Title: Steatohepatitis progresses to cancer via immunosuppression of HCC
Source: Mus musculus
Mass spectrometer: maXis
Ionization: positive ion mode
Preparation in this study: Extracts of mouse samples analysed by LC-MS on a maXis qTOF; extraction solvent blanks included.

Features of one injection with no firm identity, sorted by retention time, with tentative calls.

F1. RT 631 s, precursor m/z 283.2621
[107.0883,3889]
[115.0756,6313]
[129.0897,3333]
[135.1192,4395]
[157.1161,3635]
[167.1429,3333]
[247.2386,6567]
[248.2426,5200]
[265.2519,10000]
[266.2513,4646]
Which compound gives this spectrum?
The ion is C18H35O2+. Much of the strong signal is not assigned to this ion.

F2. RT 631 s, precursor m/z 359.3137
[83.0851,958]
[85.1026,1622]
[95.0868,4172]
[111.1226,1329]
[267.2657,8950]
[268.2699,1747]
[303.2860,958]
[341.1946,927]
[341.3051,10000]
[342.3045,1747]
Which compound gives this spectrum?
The ion is C21H43O4+. A better scan would help confirm this.

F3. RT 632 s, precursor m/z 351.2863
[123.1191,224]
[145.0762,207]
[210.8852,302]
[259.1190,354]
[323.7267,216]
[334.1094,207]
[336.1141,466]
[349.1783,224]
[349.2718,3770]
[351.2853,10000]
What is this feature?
The ion is C20H40NaO3+. This ion alone may not settle the call.

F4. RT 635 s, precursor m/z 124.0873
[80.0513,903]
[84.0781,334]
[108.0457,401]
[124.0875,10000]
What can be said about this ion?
Tentative composition C6H10N3+. A better scan would help confirm this.

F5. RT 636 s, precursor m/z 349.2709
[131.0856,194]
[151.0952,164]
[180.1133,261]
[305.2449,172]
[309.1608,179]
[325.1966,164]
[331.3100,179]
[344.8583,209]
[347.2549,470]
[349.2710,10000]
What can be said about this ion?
The ion is C20H38NaO3+. This ion alone may not settle the call.

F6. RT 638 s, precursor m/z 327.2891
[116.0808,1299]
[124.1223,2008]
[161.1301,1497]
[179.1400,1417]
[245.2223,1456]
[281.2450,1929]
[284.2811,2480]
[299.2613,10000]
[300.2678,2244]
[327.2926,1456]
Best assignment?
Tentative composition C20H39O3+. A better scan would help confirm this. Much of the strong signal is not assigned to this ion.

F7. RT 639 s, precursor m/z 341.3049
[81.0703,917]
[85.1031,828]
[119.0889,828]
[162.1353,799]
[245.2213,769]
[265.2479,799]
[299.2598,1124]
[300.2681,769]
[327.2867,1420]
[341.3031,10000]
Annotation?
Tentative composition C21H41O3+.

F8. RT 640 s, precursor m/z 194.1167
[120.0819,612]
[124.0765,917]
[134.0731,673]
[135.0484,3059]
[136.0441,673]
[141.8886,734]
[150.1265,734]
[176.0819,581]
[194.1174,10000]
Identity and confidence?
The ion is C11H16NO2+. A better scan would help confirm this.

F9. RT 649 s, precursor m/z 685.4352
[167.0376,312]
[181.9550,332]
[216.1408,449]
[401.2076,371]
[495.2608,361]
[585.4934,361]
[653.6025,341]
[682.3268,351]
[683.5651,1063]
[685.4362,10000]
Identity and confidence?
The ion is C42H63NaO4P+. This ion alone may not settle the call.

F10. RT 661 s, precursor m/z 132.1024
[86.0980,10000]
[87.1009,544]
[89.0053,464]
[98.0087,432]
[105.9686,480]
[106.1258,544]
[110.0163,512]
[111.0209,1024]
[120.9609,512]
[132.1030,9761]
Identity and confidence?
The ion is C6H14NO2+. A better scan would help confirm this.

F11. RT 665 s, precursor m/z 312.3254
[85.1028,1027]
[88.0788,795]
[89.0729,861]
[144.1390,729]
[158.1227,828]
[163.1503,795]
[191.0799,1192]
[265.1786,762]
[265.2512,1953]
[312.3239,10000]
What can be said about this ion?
Low-mass fragments fit 144.1390 C8H18NO+.

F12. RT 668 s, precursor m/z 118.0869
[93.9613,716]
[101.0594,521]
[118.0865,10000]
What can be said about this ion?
Tentative composition C5H12NO2+.

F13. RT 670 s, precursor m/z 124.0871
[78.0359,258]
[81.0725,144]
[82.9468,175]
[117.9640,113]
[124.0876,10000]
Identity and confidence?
The ion is C6H10N3+. A better scan would help confirm this.

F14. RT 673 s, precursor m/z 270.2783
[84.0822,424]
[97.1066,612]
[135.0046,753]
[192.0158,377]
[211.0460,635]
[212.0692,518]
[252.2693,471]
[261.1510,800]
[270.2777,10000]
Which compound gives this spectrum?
Tentative composition C17H36NO+.

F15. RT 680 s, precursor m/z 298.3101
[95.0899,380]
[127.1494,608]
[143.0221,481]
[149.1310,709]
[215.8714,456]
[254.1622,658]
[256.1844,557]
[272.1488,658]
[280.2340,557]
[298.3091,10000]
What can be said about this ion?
The ion is C19H40NO+.
